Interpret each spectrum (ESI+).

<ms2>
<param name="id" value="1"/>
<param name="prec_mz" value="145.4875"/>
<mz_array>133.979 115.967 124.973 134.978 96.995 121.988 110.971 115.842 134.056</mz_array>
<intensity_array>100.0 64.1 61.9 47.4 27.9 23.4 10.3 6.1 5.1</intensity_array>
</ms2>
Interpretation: Likely inorganic or metal-containing ion. RT 4.2 min.

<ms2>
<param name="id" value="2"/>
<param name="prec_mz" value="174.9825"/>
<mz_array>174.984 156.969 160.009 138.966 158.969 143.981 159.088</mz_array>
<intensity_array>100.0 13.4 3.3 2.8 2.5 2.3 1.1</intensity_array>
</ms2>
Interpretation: Likely inorganic or metal-containing ion. RT 4.3 min.

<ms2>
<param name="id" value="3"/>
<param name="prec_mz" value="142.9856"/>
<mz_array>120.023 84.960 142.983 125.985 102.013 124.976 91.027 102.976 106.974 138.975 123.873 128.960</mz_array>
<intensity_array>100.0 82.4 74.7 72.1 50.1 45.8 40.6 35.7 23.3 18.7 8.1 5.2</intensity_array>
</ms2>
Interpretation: Likely inorganic or metal-containing ion. A better scan would help confirm this. RT 4.3 min.

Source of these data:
Organism: Homo sapiens
MS platform: maXis
Clinical group: healthy
Method: C18 reverse phase, ESI positive, maXis
Material: facial skin swab
Extract: ethanol-water 1:1
Dataset: Shiseido skin samples
MassIVE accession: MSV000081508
